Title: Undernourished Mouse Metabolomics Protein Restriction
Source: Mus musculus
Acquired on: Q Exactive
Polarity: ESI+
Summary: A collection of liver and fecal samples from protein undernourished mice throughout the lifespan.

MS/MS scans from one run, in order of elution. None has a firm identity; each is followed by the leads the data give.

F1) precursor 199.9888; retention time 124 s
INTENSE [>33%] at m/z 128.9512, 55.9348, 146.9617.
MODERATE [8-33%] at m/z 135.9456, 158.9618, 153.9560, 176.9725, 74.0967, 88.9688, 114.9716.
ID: Reads as inorganic or metal-containing ion. Estimated probability 0.80.

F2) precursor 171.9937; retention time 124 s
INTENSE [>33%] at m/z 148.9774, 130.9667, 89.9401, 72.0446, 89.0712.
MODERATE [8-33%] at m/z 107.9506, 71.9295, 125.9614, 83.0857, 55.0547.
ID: Reads as inorganic or metal-containing ion. Estimated probability 0.80.

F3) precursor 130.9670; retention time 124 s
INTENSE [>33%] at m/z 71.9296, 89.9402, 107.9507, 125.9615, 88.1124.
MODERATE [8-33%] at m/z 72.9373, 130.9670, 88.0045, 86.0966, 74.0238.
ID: Reads as inorganic or metal-containing ion. Estimated probability 0.80.

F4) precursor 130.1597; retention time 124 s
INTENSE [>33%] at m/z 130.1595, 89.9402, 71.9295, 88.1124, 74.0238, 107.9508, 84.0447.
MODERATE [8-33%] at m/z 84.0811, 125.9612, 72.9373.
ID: Ion formula C8H20N+; adduct and structure open. Some main peaks are unassigned, so the spectrum may be mixed.

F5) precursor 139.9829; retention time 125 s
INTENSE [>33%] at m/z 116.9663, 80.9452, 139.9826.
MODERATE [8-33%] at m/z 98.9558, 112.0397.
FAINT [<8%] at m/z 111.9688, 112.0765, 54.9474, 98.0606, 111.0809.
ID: Reads as inorganic or metal-containing ion. Estimated probability 0.80.

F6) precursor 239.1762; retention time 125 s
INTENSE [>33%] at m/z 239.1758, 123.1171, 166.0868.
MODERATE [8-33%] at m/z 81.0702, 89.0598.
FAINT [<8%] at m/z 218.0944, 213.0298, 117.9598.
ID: Tentatively 1-(2,2,6,6-tetramethylpiperidin-4-yl)pyrrolidine-2,5-dione, CC1(C)CC(N2C(=O)CCC2=O)CC(C)(C)N1 (C13H22N2O2, [M+H]+). Estimated probability 0.51.
Peak formulas, by exact mass: 239.1758 C13H23N2O2+ precursor; 166.0868 C9H12NO2+ loss of C4H11N; 123.1171 C9H15+; 81.0702 C6H9+
Possible structures for C13H22N2O2 [M+H]+ (probability): 1-(2,2,6,6-tetramethylpiperidin-4-yl)pyrrolidine-2,5-dione, CC1(C)CC(N2C(=O)CCC2=O)CC(C)(C)N1 (0.51); none of these (0.49)

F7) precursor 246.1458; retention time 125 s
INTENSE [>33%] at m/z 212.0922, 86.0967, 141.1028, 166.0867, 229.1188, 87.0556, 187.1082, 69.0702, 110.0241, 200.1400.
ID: Ion C10H20N3O4+, likely [M+H]+ of C10H19N3O4; structure open. Likely class: Carboxylic acids and derivatives. Estimated probability 1.00.
Peak formulas, by exact mass: 229.1188 C10H17N2O4+ loss of NH3; 200.1400 C9H18N3O2+ loss of CH2O2; 187.1082 C8H15N2O3+ loss of C2H5NO; 166.0867 C9H12NO2+ loss of CH8N2O2; 141.1028 C7H13N2O+; 110.0241 C5H4NO2+; 87.0556 C3H7N2O+; 86.0967 C5H12N+; 69.0702 C5H9+
Possible structures for C10H19N3O4 [M+H]+ (probability): Asparaginyl-Isoleucine, CCC(C)C(NC(=O)C(N)CC(N)=O)C(=O)O (0.18); Asn-Leu, CC(C)CC(NC(=O)C(N)CC(N)=O)C(=O)O (0.04); none of these (0.78)

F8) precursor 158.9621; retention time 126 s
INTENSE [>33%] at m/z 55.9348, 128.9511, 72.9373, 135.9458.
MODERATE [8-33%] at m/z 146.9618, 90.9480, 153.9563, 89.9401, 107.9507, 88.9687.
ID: Reads as inorganic or metal-containing ion. Estimated probability 0.80.

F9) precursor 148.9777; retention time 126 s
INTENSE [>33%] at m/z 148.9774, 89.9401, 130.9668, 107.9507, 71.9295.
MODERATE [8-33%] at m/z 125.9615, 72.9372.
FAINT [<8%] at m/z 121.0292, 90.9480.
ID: Reads as inorganic or metal-containing ion. Estimated probability 0.80.

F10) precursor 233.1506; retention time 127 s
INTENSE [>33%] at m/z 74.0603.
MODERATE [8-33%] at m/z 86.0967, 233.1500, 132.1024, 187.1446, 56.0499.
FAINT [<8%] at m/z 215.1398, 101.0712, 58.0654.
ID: Ion C10H21N2O4+, likely [M+H]+ of C10H20N2O4; structure open. Likely class: Carboxylic acids and derivatives. Estimated probability 0.99.
Peak formulas, by exact mass: 233.1500 C10H21N2O4+ precursor; 215.1398 C10H19N2O3+ loss of H2O; 187.1446 C9H19N2O2+ loss of CH2O2; 132.1024 C6H14NO2+; 101.0712 C4H9N2O+; 86.0967 C5H12N+; 74.0603 C3H8NO+; 58.0654 C3H8N+; 56.0499 C3H6N+
Possible structures for C10H20N2O4 [M+H]+ (probability): Threonylleucine, CC(C)CC(NC(=O)C(N)C(C)O)C(=O)O (0.30); Thr-Ile, CCC(C)C(NC(=O)C(N)C(C)O)C(=O)O (0.10); none of these (0.60)

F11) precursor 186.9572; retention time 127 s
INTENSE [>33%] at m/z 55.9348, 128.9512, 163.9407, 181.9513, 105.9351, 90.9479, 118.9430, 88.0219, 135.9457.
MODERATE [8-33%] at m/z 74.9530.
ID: Reads as inorganic or metal-containing ion. Estimated probability 0.80.

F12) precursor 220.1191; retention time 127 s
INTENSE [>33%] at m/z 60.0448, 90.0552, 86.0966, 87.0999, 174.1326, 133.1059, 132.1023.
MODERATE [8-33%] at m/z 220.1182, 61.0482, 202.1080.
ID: [M+H]+ of C9H17NO5, probably pantothenic acid, CC(C)(CO)C(O)C(=O)NCCC(=O)O. Estimated probability 0.84.
Peak formulas, by exact mass: 220.1182 C9H18NO5+ precursor; 202.1080 C9H16NO4+ loss of H2O; 132.1023 C6H14NO2+ loss of C3H4O3; 90.0552 C3H8NO2+; 86.0966 C5H12N+; 60.0448 C2H6NO+
Possible structures for C9H17NO5 [M+H]+ (probability): pantothenic acid, CC(C)(CO)C(O)C(=O)NCCC(=O)O (0.84); none of these (0.16)

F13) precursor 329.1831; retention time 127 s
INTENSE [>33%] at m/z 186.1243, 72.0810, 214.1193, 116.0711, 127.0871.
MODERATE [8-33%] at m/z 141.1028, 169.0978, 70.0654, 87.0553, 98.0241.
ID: Tentatively Asn-Val-Pro, CC(C)C(NC(=O)C(N)CC(N)=O)C(=O)N1CCCC1C(=O)O or a related isomer (C14H24N4O5, [M+H]+). Likely class: Carboxylic acids and derivatives. Estimated probability 0.62.
Peak formulas, by exact mass: 214.1193 C9H16N3O3+; 186.1243 C8H16N3O2+; 169.0978 C8H13N2O2+; 141.1028 C7H13N2O+; 127.0871 C6H11N2O+; 116.0711 C5H10NO2+; 98.0241 C4H4NO2+; 87.0553 C3H7N2O+; 72.0810 C4H10N+; 70.0654 C4H8N+
Possible structures for C14H24N4O5 [M+H]+ (probability): Asn-Val-Pro, CC(C)C(NC(=O)C(N)CC(N)=O)C(=O)N1CCCC1C(=O)O (0.62); none of these (0.38)

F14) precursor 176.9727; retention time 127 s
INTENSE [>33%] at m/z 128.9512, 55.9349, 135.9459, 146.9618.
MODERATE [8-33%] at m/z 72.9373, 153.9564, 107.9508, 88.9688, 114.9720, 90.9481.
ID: Reads as inorganic or metal-containing ion. Estimated probability 0.80.

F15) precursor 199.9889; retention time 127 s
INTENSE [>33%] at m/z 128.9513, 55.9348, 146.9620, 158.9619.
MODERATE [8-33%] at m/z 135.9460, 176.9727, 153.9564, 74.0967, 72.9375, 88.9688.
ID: Reads as inorganic or metal-containing ion. Estimated probability 0.80.

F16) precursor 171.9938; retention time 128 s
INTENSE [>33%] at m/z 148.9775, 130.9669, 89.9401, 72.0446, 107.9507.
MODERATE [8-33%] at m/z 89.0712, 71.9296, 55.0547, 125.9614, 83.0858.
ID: Reads as inorganic or metal-containing ion. Estimated probability 0.80.

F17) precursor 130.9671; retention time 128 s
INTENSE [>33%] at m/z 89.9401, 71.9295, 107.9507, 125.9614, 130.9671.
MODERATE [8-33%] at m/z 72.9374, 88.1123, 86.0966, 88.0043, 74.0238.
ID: Reads as inorganic or metal-containing ion. Estimated probability 0.80.

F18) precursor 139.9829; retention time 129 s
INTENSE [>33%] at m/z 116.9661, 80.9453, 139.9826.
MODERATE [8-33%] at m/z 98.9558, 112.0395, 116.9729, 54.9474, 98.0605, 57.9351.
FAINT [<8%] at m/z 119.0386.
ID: Reads as inorganic or metal-containing ion. Estimated probability 0.80.

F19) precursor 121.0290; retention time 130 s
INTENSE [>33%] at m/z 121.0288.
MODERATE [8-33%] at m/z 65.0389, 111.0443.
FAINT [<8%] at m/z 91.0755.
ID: Ion C7H5O2+, likely [M+H]+ of C7H4O2; structure open. Estimated probability 0.81.
Peak formulas, by exact mass: 121.0288 C7H5O2+ precursor; 65.0389 C5H5+ loss of C2O2
Possible structures for C7H4O2 [M+H]+ (probability): cyclopenta[b]furan-2-one, O=C1C=C2C=CC=C2O1 (0.11); 3,7-dioxatricyclo[4.3.0.02,4]nona-1,5,8-triene, C1=c2occc2=C2OC12 (0.06); none of these (0.83)

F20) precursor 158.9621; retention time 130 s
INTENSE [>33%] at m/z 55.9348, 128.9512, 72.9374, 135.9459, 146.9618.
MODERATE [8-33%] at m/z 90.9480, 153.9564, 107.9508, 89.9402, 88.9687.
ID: Reads as inorganic or metal-containing ion. Estimated probability 0.80.

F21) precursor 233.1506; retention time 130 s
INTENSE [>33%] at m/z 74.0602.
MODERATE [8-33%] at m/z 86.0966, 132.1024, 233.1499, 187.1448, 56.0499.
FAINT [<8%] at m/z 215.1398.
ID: Ion C10H21N2O4+, likely [M+H]+ of C10H20N2O4; structure open. Likely class: Carboxylic acids and derivatives. Estimated probability 0.99.
Peak formulas, by exact mass: 233.1499 C10H21N2O4+ precursor; 215.1398 C10H19N2O3+ loss of H2O; 187.1448 C9H19N2O2+ loss of CH2O2; 132.1024 C6H14NO2+; 86.0966 C5H12N+; 74.0602 C3H8NO+; 56.0499 C3H6N+
Possible structures for C10H20N2O4 [M+H]+ (probability): Threonylleucine, CC(C)CC(NC(=O)C(N)C(C)O)C(=O)O (0.30); Thr-Ile, CCC(C)C(NC(=O)C(N)C(C)O)C(=O)O (0.10); none of these (0.60)

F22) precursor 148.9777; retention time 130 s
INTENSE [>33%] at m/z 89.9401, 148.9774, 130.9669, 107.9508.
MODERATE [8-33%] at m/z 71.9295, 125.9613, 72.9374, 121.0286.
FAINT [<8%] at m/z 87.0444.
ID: Reads as inorganic or metal-containing ion. Estimated probability 0.80.

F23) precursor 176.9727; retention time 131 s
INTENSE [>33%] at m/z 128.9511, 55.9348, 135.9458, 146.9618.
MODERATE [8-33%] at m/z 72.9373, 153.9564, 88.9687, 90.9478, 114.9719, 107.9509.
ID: Reads as inorganic or metal-containing ion. Estimated probability 0.80.

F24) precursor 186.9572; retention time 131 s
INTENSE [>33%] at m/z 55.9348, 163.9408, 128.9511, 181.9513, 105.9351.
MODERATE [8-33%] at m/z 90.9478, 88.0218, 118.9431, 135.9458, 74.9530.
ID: Reads as inorganic or metal-containing ion. Estimated probability 0.80.

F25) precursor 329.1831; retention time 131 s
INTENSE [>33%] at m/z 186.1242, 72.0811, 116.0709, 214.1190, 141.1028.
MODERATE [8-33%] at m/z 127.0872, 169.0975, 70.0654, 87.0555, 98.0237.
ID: Tentatively Asn-Val-Pro, CC(C)C(NC(=O)C(N)CC(N)=O)C(=O)N1CCCC1C(=O)O or a related isomer (C14H24N4O5, [M+H]+). Likely class: Carboxylic acids and derivatives. Estimated probability 0.62.
Peak formulas, by exact mass: 214.1190 C9H16N3O3+; 186.1242 C8H16N3O2+; 169.0975 C8H13N2O2+; 141.1028 C7H13N2O+; 127.0872 C6H11N2O+; 116.0709 C5H10NO2+; 98.0237 C4H4NO2+; 87.0555 C3H7N2O+; 72.0811 C4H10N+; 70.0654 C4H8N+
Possible structures for C14H24N4O5 [M+H]+ (probability): Asn-Val-Pro, CC(C)C(NC(=O)C(N)CC(N)=O)C(=O)N1CCCC1C(=O)O (0.62); none of these (0.38)

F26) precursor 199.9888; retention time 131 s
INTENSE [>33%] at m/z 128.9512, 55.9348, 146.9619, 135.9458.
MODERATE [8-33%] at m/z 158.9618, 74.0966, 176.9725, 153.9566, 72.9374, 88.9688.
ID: Reads as inorganic or metal-containing ion. Estimated probability 0.80.

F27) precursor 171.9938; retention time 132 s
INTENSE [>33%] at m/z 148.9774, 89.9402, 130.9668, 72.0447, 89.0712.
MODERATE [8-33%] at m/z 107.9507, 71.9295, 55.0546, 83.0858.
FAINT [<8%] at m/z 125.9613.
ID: Reads as inorganic or metal-containing ion. Estimated probability 0.80.

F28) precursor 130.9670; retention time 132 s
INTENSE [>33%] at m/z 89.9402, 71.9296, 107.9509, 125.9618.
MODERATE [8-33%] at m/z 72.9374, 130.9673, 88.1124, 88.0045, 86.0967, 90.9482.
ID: Reads as inorganic or metal-containing ion. Estimated probability 0.80.

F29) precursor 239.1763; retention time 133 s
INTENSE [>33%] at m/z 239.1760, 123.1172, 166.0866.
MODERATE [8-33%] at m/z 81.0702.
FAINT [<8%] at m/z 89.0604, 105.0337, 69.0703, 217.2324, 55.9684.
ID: Tentatively 1-(2,2,6,6-tetramethylpiperidin-4-yl)pyrrolidine-2,5-dione, CC1(C)CC(N2C(=O)CCC2=O)CC(C)(C)N1 (C13H22N2O2, [M+H]+). Estimated probability 0.51.
Peak formulas, by exact mass: 239.1760 C13H23N2O2+ precursor; 166.0866 C9H12NO2+ loss of C4H11N; 123.1172 C9H15+; 105.0337 C7H5O+; 81.0702 C6H9+; 69.0703 C5H9+
Possible structures for C13H22N2O2 [M+H]+ (probability): 1-(2,2,6,6-tetramethylpiperidin-4-yl)pyrrolidine-2,5-dione, CC1(C)CC(N2C(=O)CCC2=O)CC(C)(C)N1 (0.51); none of these (0.49)

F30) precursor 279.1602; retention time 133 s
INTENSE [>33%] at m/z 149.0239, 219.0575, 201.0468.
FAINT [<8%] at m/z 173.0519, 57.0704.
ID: Tentatively Dibutyl phthalate, CCCCOC(=O)c1ccccc1C(=O)OCCCC or a related isomer (C16H22O4, [M+H]+). Likely class: Benzene and substituted derivatives. A better scan would help confirm this. Estimated probability 0.51.
Peak formulas, by exact mass: 149.0239 C8H5O3+; 57.0704 C4H9+
Possible structures for C16H22O4 [M+H]+ (probability): Dibutyl phthalate, CCCCOC(=O)c1ccccc1C(=O)OCCCC (0.51); Diisobutyl phthalate, CC(C)COC(=O)c1ccccc1C(=O)OCC(C)C (0.08); Dibutyl terephthalate, CCCCOC(=O)c1ccc(C(=O)OCCCC)cc1 (0.04); di-sec-butyl phthalate, CCC(C)OC(=O)c1ccccc1C(=O)OC(C)CC (0.04); none of these (0.33)

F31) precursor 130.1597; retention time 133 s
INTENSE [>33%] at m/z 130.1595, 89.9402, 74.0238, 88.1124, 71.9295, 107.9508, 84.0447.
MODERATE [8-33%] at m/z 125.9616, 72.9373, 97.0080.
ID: Ion formula C8H20N+; adduct and structure open. Some main peaks are unassigned, so the spectrum may be mixed.

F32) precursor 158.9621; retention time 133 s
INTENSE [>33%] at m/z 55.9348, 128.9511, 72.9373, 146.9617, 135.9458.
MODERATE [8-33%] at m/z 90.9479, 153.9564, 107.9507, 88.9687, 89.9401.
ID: Reads as inorganic or metal-containing ion. Estimated probability 0.80.

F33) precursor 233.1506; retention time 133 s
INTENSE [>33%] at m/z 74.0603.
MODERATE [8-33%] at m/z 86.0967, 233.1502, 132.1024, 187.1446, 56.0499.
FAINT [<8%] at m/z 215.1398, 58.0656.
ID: Ion C10H21N2O4+, likely [M+H]+ of C10H20N2O4; structure open. Likely class: Carboxylic acids and derivatives. Estimated probability 0.99.
Peak formulas, by exact mass: 233.1502 C10H21N2O4+ precursor; 215.1398 C10H19N2O3+ loss of H2O; 187.1446 C9H19N2O2+ loss of CH2O2; 132.1024 C6H14NO2+; 86.0967 C5H12N+; 74.0603 C3H8NO+; 58.0656 C3H8N+; 56.0499 C3H6N+
Possible structures for C10H20N2O4 [M+H]+ (probability): Threonylleucine, CC(C)CC(NC(=O)C(N)C(C)O)C(=O)O (0.30); Thr-Ile, CCC(C)C(NC(=O)C(N)C(C)O)C(=O)O (0.10); none of these (0.60)

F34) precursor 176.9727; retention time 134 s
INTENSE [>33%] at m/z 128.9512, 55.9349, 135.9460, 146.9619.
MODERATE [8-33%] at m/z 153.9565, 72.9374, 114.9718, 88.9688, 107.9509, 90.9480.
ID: Reads as inorganic or metal-containing ion. Estimated probability 0.80.
